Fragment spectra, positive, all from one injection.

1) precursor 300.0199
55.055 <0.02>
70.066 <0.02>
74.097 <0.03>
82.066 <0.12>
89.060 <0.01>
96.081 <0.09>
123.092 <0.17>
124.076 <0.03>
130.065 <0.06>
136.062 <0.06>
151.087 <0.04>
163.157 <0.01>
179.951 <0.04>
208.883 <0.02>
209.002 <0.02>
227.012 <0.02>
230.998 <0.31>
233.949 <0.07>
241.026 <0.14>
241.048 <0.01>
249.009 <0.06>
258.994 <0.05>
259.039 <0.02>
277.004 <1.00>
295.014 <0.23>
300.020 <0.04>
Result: By mass alone: 96.081 C6H10N+. tR 54 s.

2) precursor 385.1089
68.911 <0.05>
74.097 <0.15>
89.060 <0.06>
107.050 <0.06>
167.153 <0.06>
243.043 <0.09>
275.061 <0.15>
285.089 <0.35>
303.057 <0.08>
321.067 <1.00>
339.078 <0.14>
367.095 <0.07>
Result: By mass alone: 107.050 C7H7O+, 89.060 C4H9O2+. tR 121 s.

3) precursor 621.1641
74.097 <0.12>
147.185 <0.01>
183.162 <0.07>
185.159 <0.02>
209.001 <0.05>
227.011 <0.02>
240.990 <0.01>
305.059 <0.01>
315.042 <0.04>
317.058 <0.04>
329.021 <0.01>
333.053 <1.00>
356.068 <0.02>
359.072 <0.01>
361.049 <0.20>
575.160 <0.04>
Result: By mass alone: 74.097 C4H12N+. Ranked ion formulas (unconfirmed): C33H30KN2O8+ (94% of fragment height). tR 66 s.

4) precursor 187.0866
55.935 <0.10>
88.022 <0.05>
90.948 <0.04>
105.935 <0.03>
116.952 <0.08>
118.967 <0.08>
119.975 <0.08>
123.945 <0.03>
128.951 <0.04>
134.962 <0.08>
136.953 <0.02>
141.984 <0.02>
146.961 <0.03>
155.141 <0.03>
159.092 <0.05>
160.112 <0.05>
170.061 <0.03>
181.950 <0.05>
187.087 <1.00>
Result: Best ion formula, uncertain: C11H11N2O+. Another ion of the same compound would help confirm this. tR 211 s.

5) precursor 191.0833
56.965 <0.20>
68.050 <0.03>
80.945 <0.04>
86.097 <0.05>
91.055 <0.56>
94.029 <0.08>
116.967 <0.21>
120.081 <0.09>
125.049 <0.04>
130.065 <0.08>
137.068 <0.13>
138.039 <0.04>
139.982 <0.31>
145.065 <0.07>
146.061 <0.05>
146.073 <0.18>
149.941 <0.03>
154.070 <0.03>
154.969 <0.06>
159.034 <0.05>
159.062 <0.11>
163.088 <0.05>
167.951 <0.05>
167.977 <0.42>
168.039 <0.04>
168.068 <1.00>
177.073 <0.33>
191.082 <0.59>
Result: By mass alone: 145.065 C10H9O+, 130.065 C9H8N+, 120.081 C8H10N+, 94.029 C5H4NO+, 91.055 C7H7+. Possible markers: 91.055 (benzyl or tropylium). tR 155 s.

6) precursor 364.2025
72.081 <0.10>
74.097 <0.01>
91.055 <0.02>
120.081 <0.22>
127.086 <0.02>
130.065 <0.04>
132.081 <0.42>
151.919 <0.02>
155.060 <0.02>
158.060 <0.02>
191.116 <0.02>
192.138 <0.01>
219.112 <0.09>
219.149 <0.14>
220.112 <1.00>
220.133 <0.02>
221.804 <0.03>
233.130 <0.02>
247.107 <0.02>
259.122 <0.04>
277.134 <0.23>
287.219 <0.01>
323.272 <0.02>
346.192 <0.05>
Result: C22H26N3O2+; most likely C22H25N3O2 as [M+H]+. No structure assigned. tR 178 s.
Annotated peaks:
72.081 = C4H10N+
120.081 = C8H10N+
132.081 = C9H10N+
219.112 = C12H15N2O2+
219.149 = C13H19N2O+
220.112 = C16H14N+
277.134 = C18H17N2O+ loss of C4H9NO
346.192 = C22H24N3O+ loss of H2O

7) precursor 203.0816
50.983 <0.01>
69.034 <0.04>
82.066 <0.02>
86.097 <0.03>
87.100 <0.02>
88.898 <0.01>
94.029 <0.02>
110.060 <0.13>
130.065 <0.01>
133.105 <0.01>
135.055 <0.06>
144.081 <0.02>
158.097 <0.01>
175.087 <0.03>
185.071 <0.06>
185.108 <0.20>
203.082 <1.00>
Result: C11H11N2O2+; most likely C11H10N2O2 as [M+H]+. No structure assigned. tR 139 s.
Ranked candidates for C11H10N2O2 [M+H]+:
10% N-(2-methyl-3-pyridinyl)furan-2-carboxamide, Cc1ncccc1NC(=O)c1ccco1
4% N-(4-methyl-3-pyridinyl)furan-2-carboxamide, Cc1ccncc1NC(=O)c1ccco1
86% not listed
Annotated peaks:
69.034 = C4H5O+
82.066 = C5H8N+
94.029 = C5H4NO+
110.060 = C6H8NO+ loss of C5H3NO
130.065 = C9H8N+ loss of C2H3NO2
135.055 = C7H7N2O+ loss of C4H4O
144.081 = C10H10N+ loss of CHNO2
175.087 = C10H11N2O+ loss of CO
185.071 = C11H9N2O+ loss of H2O
203.082 = precursor

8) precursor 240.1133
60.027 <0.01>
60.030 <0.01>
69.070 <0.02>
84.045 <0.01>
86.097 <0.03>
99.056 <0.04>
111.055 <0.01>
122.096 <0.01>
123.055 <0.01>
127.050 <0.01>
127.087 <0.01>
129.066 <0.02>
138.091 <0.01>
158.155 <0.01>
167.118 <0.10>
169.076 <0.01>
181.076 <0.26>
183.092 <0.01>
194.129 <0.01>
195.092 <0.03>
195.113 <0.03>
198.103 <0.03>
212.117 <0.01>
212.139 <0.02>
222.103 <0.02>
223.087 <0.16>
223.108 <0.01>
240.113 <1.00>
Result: C14H14N3O+; most likely C14H13N3O as [M+H]+. No structure assigned. tR 89 s.
Annotated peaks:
69.070 = C5H9+
99.056 = C4H7N2O+
123.055 = C6H7N2O+
181.076 = C12H9N2+ loss of C2H5NO
183.092 = C12H11N2+ loss of C2H3NO
195.092 = C13H11N2+ loss of CH3NO
198.103 = C12H12N3+ loss of C2H2O
222.103 = C14H12N3+ loss of H2O
223.087 = C14H11N2O+ loss of NH3
240.113 = precursor

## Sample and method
Organism: Bacillus subtilis
Sample metadata: treatment: untreated control
Title: ChemProp2-Xenobiotic Metabolism
Tags: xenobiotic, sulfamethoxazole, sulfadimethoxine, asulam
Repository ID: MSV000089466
